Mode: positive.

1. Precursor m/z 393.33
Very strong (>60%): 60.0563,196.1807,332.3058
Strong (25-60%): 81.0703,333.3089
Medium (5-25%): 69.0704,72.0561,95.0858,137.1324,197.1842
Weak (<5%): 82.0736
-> Small ions: 137.1324 C10H17+, 95.0858 C7H11+, 81.0703 C6H9+, 69.0704 C5H9+. Formula: undetermined. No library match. RT 5.1 min.

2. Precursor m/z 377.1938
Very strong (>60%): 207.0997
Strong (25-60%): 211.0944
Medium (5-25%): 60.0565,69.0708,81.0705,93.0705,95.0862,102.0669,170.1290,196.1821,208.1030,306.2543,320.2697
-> Small ions: 95.0862 C7H11+, 93.0705 C7H9+, 81.0705 C6H9+, 69.0708 C5H9+. Formula: undetermined. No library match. RT 5.4 min.

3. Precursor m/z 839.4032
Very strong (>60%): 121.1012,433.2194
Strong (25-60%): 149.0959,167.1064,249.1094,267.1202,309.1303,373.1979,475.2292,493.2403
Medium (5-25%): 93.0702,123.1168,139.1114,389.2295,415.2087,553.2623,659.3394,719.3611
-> Small ions: 93.0702 C7H9+. Formula: undetermined. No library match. RT 5.5 min.

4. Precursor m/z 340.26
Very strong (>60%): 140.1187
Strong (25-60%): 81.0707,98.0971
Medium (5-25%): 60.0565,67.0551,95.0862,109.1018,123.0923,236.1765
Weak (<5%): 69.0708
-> Small ions: 123.0923 C7H11N2+, 109.1018 C8H13+, 98.0971 C6H12N+, 95.0862 C7H11+, 81.0707 C6H9+, 67.0551 C5H7+. Formula: undetermined. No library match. RT 5.4 min.

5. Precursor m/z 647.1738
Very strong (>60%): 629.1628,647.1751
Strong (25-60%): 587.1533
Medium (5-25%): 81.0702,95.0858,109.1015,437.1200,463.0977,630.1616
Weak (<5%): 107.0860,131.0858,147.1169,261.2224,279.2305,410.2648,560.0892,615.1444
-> Small ions: 109.1015 C8H13+, 107.0860 C8H11+, 95.0858 C7H11+, 81.0702 C6H9+. Formula: undetermined. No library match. RT 5.4 min.

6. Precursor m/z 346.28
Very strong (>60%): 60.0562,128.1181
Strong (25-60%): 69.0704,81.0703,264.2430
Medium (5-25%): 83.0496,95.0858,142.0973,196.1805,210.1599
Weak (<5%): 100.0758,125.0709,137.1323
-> Small ions: 142.0973 C6H12N3O+, 128.1181 C6H14N3+, 95.0858 C7H11+, 83.0496 C5H7O+, 81.0703 C6H9+, 69.0704 C5H9+. Formula: undetermined. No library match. RT 5.1 min.

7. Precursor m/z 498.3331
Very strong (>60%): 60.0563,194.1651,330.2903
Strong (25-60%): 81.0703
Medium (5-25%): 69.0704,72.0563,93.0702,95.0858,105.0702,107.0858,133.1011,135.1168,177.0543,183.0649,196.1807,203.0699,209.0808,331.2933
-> Small ions: 107.0858 C8H11+, 105.0702 C8H9+, 95.0858 C7H11+, 93.0702 C7H9+, 81.0703 C6H9+, 69.0704 C5H9+. Formula: undetermined. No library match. RT 4.5 min.

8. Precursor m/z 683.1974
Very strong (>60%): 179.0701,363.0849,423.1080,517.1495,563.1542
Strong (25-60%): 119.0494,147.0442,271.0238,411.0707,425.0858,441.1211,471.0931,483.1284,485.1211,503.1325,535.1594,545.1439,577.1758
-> Formula: undetermined. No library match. RT 4.6 min.

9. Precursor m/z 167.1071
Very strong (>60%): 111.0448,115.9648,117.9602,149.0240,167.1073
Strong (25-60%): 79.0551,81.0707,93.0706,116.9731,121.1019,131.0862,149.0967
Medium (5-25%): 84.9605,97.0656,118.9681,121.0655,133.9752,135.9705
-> Small ions: 149.0967 C10H13O+, 121.0655 C8H9O+, 111.0448 C6H7O2+, 97.0656 C6H9O+, 93.0706 C7H9+, 81.0707 C6H9+, 79.0551 C6H7+. Formula: undetermined. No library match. RT 5.4 min.

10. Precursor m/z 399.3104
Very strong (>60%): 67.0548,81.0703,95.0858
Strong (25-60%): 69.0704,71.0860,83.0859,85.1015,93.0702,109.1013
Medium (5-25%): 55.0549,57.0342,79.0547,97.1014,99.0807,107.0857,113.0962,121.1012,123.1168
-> Small ions: 113.0962 C7H13O+, 109.1013 C8H13+, 107.0857 C8H11+, 99.0807 C6H11O+, 97.1014 C7H13+, 95.0858 C7H11+, 93.0702 C7H9+, 85.1015 C6H13+, 83.0859 C6H11+, 81.0703 C6H9+, 79.0547 C6H7+, 71.0860 C5H11+, 69.0704 C5H9+, 67.0548 C5H7+, 57.0342 C3H5O+, 55.0549 C4H7+. Formula: undetermined. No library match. RT 5.2 min.

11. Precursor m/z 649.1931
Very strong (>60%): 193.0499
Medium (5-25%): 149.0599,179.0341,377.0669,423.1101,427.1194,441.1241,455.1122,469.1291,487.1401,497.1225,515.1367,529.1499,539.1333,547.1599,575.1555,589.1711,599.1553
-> Formula: undetermined. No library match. RT 5.3 min.

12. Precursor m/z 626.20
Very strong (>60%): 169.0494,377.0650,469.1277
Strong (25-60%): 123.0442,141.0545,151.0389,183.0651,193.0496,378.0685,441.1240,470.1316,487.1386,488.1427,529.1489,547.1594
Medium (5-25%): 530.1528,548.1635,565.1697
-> Small ions: 123.0442 C7H7O2+. Formula: undetermined. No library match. RT 5.0 min.

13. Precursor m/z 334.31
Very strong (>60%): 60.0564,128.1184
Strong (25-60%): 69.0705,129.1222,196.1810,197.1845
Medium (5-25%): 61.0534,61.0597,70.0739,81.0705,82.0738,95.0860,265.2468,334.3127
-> Small ions: 128.1184 C6H14N3+, 95.0860 C7H11+, 81.0705 C6H9+, 69.0705 C5H9+. Formula: undetermined. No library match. RT 5.2 min.

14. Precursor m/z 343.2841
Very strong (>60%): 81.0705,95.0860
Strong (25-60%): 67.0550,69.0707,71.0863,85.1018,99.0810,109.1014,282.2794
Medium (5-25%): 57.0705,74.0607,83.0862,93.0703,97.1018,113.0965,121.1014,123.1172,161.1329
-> Small ions: 113.0965 C7H13O+, 109.1014 C8H13+, 99.0810 C6H11O+, 97.1018 C7H13+, 95.0860 C7H11+, 93.0703 C7H9+, 85.1018 C6H13+, 83.0862 C6H11+, 81.0705 C6H9+, 74.0607 C3H8NO+, 71.0863 C5H11+, 69.0707 C5H9+, 67.0550 C5H7+, 57.0705 C4H9+. Formula: undetermined. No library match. RT 5.5 min.

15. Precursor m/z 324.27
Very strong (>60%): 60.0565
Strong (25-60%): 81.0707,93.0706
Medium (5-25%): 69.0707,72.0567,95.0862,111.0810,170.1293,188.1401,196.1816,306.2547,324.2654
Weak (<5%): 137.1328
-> Small ions: 111.0810 C7H11O+, 95.0862 C7H11+, 93.0706 C7H9+, 81.0707 C6H9+, 69.0707 C5H9+. Formula: undetermined. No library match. RT 5.4 min.

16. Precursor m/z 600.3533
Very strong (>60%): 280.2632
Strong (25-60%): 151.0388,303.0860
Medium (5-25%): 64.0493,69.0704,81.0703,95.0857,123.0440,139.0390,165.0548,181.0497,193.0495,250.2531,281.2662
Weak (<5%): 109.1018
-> Small ions: 95.0857 C7H11+, 81.0703 C6H9+, 69.0704 C5H9+. Formula: undetermined. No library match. RT 5.0 min.

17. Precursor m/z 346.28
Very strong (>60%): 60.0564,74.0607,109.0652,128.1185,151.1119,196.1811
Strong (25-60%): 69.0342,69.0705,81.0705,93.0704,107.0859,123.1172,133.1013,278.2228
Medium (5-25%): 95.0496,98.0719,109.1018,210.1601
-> Small ions: 109.1018 C8H13+, 109.0652 C7H9O+, 107.0859 C8H11+, 95.0496 C6H7O+, 93.0704 C7H9+, 81.0705 C6H9+, 74.0607 C3H8NO+, 69.0705 C5H9+, 69.0342 C4H5O+. Formula: undetermined. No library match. RT 4.3 min.

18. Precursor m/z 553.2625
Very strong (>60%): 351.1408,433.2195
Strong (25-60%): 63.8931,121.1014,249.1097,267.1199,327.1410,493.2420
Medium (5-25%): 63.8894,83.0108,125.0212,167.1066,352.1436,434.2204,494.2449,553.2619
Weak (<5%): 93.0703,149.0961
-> Formula: undetermined. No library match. RT 4.7 min.

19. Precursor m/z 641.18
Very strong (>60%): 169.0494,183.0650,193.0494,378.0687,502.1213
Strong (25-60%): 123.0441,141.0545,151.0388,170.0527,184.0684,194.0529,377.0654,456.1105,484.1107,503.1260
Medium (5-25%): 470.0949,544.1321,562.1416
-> Formula: undetermined. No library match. RT 5.0 min.

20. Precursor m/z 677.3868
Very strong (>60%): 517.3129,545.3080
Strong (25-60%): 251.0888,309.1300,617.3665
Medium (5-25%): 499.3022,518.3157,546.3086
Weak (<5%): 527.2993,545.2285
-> Formula: undetermined. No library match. RT 4.8 min.

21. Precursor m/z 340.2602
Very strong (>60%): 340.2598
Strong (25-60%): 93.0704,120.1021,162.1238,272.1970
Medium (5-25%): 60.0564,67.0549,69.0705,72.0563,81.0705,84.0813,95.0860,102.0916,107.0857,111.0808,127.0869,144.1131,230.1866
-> Small ions: 162.1238 C6H16N3O2+, 144.1131 C6H14N3O+, 127.0869 C6H11N2O+, 120.1021 C5H14NO2+, 111.0808 C7H11O+, 107.0857 C8H11+, 102.0916 C5H12NO+, 95.0860 C7H11+, 93.0704 C7H9+, 84.0813 C5H10N+, 81.0705 C6H9+, 69.0705 C5H9+, 67.0549 C5H7+. Formula: undetermined. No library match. RT 4.3 min.

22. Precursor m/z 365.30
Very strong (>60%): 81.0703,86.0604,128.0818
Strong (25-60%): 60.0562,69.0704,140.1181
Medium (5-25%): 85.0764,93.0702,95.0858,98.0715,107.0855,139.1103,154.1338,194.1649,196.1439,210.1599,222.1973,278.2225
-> Small ions: 154.1338 C8H16N3+, 140.1181 C7H14N3+, 128.0818 C5H10N3O+, 107.0855 C8H11+, 95.0858 C7H11+, 93.0702 C7H9+, 86.0604 C4H8NO+, 85.0764 C4H9N2+, 81.0703 C6H9+, 69.0704 C5H9+. Formula: undetermined. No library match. RT 4.8 min.

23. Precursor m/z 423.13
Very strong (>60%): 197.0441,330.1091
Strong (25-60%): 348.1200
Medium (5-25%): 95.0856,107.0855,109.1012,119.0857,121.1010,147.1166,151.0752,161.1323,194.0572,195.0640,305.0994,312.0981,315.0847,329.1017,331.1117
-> Small ions: 161.1323 C12H17+, 147.1166 C11H15+, 119.0857 C9H11+, 109.1012 C8H13+, 107.0855 C8H11+, 95.0856 C7H11+. Formula: undetermined. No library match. RT 5.0 min.

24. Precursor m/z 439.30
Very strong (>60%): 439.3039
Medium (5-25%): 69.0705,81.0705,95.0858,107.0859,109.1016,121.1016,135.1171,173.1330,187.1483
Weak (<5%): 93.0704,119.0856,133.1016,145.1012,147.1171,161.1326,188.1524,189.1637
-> Small ions: 173.1330 C13H17+, 161.1326 C12H17+, 147.1171 C11H15+, 145.1012 C11H13+, 119.0856 C9H11+, 109.1016 C8H13+, 107.0859 C8H11+, 95.0858 C7H11+, 93.0704 C7H9+, 81.0705 C6H9+, 69.0705 C5H9+. Formula: undetermined. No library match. RT 5.2 min.

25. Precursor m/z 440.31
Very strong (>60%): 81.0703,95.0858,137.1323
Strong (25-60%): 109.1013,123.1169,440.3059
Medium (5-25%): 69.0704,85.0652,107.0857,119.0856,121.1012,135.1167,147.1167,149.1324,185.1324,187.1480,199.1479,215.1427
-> Small ions: 149.1324 C11H17+, 147.1167 C11H15+, 137.1323 C10H17+, 119.0856 C9H11+, 109.1013 C8H13+, 107.0857 C8H11+, 95.0858 C7H11+, 85.0652 C5H9O+, 81.0703 C6H9+, 69.0704 C5H9+. Formula: undetermined. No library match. RT 5.2 min.

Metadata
Species: Euphorbiaceae
Acquired on: Q-Exactive Plus
Preparation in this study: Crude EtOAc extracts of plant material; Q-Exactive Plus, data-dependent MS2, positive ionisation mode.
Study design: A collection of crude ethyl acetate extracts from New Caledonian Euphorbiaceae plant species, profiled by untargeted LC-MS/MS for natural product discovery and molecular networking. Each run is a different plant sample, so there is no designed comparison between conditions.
This injection: material: plant crude extract; setting: New Caledonia; extract: ethyl acetate; method: Q-Exactive Plus, ddMS2, positive mode
Title: New Caledonian Euphorbiaceae part1
